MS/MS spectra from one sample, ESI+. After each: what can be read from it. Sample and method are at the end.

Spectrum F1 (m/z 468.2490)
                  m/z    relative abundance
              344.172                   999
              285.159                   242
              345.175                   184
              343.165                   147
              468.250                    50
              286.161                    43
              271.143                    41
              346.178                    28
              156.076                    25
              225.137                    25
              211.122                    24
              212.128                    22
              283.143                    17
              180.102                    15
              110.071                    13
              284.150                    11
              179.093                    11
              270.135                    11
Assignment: Ion formula probably C26H34N3O5+. This scan alone may not settle the call. Estimated probability 0.75. Retention time: 299 s.
Fragment ions: 271.143: C16H19N2O2+; 285.159: C17H21N2O2+; 343.165: C19H23N2O4+; 344.172: C19H24N2O4+•; 468.250: precursor

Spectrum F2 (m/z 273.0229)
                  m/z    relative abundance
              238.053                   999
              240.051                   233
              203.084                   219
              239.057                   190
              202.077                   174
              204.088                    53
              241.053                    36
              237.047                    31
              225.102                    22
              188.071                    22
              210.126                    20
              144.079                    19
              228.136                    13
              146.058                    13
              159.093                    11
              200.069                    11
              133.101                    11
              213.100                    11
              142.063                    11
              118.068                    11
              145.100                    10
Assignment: Formula candidates: C16H11Cl2+, score 0.36. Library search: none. Retention time: 299 s.

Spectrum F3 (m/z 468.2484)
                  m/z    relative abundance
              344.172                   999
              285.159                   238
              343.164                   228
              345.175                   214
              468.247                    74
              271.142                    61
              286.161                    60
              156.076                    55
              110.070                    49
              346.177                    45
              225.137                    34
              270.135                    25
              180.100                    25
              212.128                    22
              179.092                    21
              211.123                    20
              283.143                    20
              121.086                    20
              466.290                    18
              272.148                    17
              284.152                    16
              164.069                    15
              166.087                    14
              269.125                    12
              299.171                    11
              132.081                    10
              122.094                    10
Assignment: Ion formula probably C26H34N3O5+. This scan alone may not settle the call. Estimated probability 0.76. Retention time: 301 s.
Fragment ions: 110.070: C5H8N3+; 156.076: C6H10N3O2+; 271.142: C16H19N2O2+; 285.159: C17H21N2O2+; 343.164: C19H23N2O4+; 344.172: C19H24N2O4+•; 468.247: precursor

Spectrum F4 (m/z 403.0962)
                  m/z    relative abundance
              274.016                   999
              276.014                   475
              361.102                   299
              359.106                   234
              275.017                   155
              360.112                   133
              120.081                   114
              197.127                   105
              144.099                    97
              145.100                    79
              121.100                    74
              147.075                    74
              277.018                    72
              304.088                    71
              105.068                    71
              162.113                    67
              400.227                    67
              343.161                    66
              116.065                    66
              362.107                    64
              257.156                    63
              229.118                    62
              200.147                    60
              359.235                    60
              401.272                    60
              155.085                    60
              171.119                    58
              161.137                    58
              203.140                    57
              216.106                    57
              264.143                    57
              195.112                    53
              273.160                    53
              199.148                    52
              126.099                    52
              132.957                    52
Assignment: Precursor loses CO2 to 359.106. Low-mass fragments fit 155.085 C12H11+, 147.075 C5H11N2O3+, 145.100 C11H13+, 120.081 C8H10N+. No formula scored well. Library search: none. Retention time: 302 s.

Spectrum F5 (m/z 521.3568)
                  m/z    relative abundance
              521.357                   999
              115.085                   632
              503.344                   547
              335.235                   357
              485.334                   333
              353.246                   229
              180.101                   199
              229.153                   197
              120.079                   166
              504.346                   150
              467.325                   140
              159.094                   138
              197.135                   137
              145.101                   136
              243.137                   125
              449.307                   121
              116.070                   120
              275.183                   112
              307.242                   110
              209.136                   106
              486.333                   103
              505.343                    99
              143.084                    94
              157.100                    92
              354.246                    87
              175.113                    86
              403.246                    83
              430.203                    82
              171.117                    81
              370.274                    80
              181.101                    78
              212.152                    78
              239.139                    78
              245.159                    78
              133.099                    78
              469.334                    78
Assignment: Ion C29H49N2O6+, likely [M+H]+ of C29H48N2O6; structure open. Class: Steroids and steroid derivatives. Estimated probability 0.82. Retention time: 309 s.
Chance of each structure for C29H48N2O6 [M+H]+: CC(CCC(=O)NC(CCCN)C(=O)O)C1CCC2C3C(O)CC4CC(O)CCC4(C)C3CC(=O)C12C (in silico) 0.11; not listed 0.89
Fragment ions: 115.085: C5H11N2O+; 116.070: C5H10NO2+; 120.079: C8H10N+; 145.101: C11H13+; 157.100: C12H13+; 171.117: C13H15+; 180.101: C10H14NO2+; 229.153: C11H21N2O3+; 239.139: C12H19N2O3+; 243.137: C16H19O2+; 275.183: C14H27O5+; 370.274: C24H36NO2+; 403.246: C24H35O5+; 467.325: C29H43N2O3+ (3 H2O lost); 485.334: C29H45N2O4+ (2 H2O lost); 503.344: C29H47N2O5+ (H2O lost); 521.357: precursor

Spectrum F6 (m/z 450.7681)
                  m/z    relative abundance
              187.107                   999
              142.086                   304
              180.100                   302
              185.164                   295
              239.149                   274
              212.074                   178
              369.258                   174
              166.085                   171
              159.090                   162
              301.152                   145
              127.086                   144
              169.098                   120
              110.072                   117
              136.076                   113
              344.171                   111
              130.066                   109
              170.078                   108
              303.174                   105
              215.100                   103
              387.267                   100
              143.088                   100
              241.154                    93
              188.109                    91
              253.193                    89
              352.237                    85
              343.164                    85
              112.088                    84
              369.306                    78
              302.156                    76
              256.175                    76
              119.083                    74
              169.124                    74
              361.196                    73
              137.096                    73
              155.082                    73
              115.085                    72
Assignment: Low-mass fragments fit 136.076 C8H10NO+, 130.066 C9H8N+. No formula scored well. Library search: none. Retention time: 312 s.

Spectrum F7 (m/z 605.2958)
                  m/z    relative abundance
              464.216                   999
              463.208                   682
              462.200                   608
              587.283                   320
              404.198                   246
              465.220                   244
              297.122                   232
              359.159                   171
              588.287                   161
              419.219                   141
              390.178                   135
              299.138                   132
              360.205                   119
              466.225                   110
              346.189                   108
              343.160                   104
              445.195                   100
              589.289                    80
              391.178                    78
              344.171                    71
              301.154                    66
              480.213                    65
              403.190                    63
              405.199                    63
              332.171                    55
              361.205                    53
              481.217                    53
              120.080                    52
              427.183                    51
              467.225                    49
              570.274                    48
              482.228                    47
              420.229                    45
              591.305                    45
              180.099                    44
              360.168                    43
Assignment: Ion C33H41N4O7+, likely [M+H]+ of C33H40N4O7; structure open. Estimated probability 0.85. Retention time: 314 s.
Fragment ions: 120.080: C8H10N+; 297.122: C17H17N2O3+; 299.138: C17H19N2O3+; 301.154: C17H21N2O3+; 332.171: C15H26NO7+; 343.160: C14H23N4O6+; 346.189: C22H24N3O+; 359.159: C19H23N2O5+; 360.168: C22H22N3O2+; 360.205: C23H26N3O+; 361.205: C15H29N4O6+; 390.178: C23H24N3O3+; 403.190: C26H27O4+; 404.198: C24H26N3O3+; 427.183: C23H27N2O6+; 445.195: C23H29N2O7+; 462.200: C26H28N3O5+; 463.208: C28H31O6+; 464.216: C26H30N3O5+; 482.228: C26H32N3O6+; 587.283: C33H39N4O6+ (H2O lost)

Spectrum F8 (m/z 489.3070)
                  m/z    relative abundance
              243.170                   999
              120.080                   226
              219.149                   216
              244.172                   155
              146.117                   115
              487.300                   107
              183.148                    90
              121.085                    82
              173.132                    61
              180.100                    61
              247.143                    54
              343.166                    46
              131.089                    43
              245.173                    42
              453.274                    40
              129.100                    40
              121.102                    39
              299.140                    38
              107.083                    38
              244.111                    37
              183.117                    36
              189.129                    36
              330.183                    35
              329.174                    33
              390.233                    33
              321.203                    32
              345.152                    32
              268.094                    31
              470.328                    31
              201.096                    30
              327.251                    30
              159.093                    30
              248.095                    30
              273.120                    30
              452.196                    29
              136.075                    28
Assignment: Ion C26H41N4O5+, likely [M+H]+ of C26H40N4O5; structure open. Estimated probability 0.78. Retention time: 315 s.
Fragment ions: 120.080: C8H10N+; 146.117: C7H16NO2+; 173.132: C13H17+; 183.148: C10H19N2O+; 219.149: C13H19N2O+; 243.170: C12H23N2O3+; 247.143: C14H19N2O2+; 343.166: C19H23N2O4+

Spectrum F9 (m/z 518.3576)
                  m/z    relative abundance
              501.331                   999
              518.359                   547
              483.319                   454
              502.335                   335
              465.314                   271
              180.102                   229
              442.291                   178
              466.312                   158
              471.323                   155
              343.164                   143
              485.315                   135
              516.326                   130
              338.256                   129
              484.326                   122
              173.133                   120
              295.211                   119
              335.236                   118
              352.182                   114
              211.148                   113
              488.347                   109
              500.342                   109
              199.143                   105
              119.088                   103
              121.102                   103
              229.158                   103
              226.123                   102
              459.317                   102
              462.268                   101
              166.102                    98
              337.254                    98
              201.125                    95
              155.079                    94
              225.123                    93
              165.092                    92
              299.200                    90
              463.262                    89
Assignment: Ion formula probably C29H48N3O5+. Estimated probability 0.80. Retention time: 316 s.
Fragment ions: 121.102: C9H13+; 173.133: C13H17+; 180.102: C10H14NO2+; 199.143: C10H19N2O2+; 211.148: C16H19+; 225.123: C11H17N2O3+; 226.123: C15H16NO+; 229.158: C16H21O+; 299.200: C20H27O2+; 337.254: C24H33O+; 338.256: C19H34N2O3+•; 442.291: C27H40NO4+ (C2H8N2O lost); 471.323: C28H43N2O4+ (CH5NO lost); 483.319: C29H43N2O4+ (H2O + NH3 lost); 484.326: C29H44N2O4+•; 485.315: C29H43NO5+•; 488.347: C28H46N3O4+ (CH2O lost); 501.331: C29H45N2O5+ (NH3 lost); 518.359: precursor

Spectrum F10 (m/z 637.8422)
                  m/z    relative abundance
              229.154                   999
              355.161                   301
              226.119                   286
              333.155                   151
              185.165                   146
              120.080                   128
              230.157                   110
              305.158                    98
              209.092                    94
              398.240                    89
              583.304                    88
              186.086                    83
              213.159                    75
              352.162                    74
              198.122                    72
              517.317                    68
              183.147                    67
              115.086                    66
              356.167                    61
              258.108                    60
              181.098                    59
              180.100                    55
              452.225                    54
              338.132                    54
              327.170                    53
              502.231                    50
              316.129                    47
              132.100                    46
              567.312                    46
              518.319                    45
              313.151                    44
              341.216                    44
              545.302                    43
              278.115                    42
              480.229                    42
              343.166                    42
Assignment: Low-mass fragments fit 120.080 C8H10N+, 115.086 C5H11N2O+. No formula scored well. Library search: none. Retention time: 320 s.

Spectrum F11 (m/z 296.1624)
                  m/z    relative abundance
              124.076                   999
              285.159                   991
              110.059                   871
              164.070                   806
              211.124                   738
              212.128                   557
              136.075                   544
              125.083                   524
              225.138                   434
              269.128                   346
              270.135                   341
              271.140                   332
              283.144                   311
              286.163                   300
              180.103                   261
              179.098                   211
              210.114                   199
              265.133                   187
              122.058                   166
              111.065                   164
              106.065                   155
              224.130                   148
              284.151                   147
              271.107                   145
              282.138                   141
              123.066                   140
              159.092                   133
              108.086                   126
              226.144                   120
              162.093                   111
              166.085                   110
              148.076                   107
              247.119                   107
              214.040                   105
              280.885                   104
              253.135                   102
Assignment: Low-mass fragments fit 124.076 C7H10NO+, 106.065 C7H8N+. No formula scored well. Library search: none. Retention time: 322 s.

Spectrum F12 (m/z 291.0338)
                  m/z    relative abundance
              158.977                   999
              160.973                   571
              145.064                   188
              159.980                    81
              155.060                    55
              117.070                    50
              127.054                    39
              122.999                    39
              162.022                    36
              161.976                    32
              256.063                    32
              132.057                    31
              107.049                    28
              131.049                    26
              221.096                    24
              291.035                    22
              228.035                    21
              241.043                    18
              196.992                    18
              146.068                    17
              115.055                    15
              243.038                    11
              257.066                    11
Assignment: Ion formula probably C16H13Cl2O+. Estimated probability 0.89. Retention time: 325 s.
Fragment ions: 117.070: C9H9+; 145.064: C10H9O+; 158.977: C7H5Cl2+; 291.035: precursor

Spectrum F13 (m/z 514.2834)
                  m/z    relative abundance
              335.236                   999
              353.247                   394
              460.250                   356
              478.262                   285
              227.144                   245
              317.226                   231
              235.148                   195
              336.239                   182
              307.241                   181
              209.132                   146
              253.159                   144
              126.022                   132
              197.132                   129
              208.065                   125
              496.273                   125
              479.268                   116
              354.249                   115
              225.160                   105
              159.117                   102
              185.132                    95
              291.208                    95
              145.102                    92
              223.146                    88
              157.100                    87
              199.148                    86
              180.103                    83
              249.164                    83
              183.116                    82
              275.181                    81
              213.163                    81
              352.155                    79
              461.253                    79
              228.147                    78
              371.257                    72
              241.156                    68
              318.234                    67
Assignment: [M+H]+ of C26H43NO7S; best candidate, uncertain: 7-oxo-taurodeoxycholate, CC(CCC(=O)NCCS(=O)(=O)O)C1CCC2C3C(=O)CC4CC(O)CCC4(C)C3CC(O)C12C. Class: Steroids and steroid derivatives. Estimated probability 0.69. Retention time: 325 s.
Chance of each structure for C26H43NO7S [M+H]+: 7-oxo-taurodeoxycholate, CC(CCC(=O)NCCS(=O)(=O)O)C1CCC2C3C(=O)CC4CC(O)CCC4(C)C3CC(O)C12C 0.69; not listed 0.31
Fragment ions: 126.022: C2H8NO3S+; 159.117: C12H15+; 183.116: C14H15+; 185.132: C14H17+; 197.132: C15H17+; 199.148: C15H19+; 209.132: C16H17+; 213.163: C16H21+; 223.146: C17H19+; 227.144: C16H19O+; 235.148: C18H19+; 249.164: C19H21+; 253.159: C18H21O+; 275.181: C18H27S+; 307.241: C23H31+; 317.226: C24H29+; 335.236: C24H31O+; 352.155: C18H26NO4S+; 353.247: C24H33O2+; 371.257: C24H35O3+; 460.250: C26H38NO4S+ (3 H2O lost); 478.262: C26H40NO5S+ (2 H2O lost); 496.273: C26H42NO6S+ (H2O lost)

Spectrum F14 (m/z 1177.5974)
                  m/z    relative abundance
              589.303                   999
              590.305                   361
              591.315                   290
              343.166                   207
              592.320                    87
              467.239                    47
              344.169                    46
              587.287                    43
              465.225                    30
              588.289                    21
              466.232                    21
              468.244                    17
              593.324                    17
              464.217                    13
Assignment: Ion formula C66H81N8O12+; adduct and structure open. This ion alone may not settle the call. Much of the strong signal is not assigned to this ion. Retention time: 325 s.

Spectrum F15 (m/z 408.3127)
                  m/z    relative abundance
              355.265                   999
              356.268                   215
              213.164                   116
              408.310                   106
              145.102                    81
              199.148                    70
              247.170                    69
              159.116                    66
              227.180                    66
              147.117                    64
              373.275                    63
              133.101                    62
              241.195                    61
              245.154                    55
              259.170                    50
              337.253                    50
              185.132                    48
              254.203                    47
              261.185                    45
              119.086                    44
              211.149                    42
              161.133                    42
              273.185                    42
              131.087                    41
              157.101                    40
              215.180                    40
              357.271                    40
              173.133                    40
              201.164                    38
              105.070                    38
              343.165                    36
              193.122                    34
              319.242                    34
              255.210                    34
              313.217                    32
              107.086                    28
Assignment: [M+NH4]+ of C24H38O4; a weak lead is 7alpha-hydroxy-3-oxo-5beta-cholan-24-oate, CC(CCC(=O)O)C1CCC2C3C(O)CC4CC(=O)CCC4(C)C3CCC12C or something close to it. Class: Steroids and steroid derivatives. This scan alone may not settle the call. Estimated probability 0.64. Retention time: 328 s.
Chance of each structure for C24H38O4 [M+NH4]+: Apocholic acid, CC(CCC(=O)O)C1CCC2=C3CCC4CC(O)CCC4(C)C3CC(O)C21C 0.30; 7alpha-hydroxy-3-oxo-5beta-cholan-24-oate, CC(CCC(=O)O)C1CCC2C3C(O)CC4CC(=O)CCC4(C)C3CCC12C 0.10; not listed 0.60
Fragment ions: 119.086: C9H11+; 133.101: C10H13+; 147.117: C11H15+; 157.101: C12H13+; 159.116: C12H15+; 161.133: C12H17+; 185.132: C14H17+; 199.148: C15H19+; 213.164: C16H21+; 215.180: C16H23+; 247.170: C16H23O2+; 261.185: C17H25O2+; 337.253: C24H33O+ (H9NO3 lost); 355.265: C24H35O2+ (2 H2O + NH3 lost); 373.275: C24H37O3+ (H2O + NH3 lost); 408.310: precursor

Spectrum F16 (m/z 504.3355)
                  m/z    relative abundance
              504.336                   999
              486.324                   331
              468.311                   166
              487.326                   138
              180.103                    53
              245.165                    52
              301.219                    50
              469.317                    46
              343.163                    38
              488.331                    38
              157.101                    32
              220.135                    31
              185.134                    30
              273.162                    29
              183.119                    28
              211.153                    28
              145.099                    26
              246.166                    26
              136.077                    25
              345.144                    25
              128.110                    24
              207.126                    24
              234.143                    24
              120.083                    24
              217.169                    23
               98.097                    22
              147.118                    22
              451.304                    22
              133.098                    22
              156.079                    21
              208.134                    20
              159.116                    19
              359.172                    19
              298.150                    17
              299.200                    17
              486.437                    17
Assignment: Precursor loses H2O to 486.324. Low-mass fragments fit 159.116 C12H15+, 157.101 C12H13+, 98.097 C6H12N+. No formula scored well. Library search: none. Retention time: 329 s.

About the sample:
Listed for the study as a whole: Homo sapiens, Rattus norvegicus
Instrument: maXis
Preparation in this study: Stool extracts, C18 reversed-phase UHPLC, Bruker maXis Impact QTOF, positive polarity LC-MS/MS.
Material: stool
Method: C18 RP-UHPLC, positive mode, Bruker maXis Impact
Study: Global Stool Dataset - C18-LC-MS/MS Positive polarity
Tags: Stool
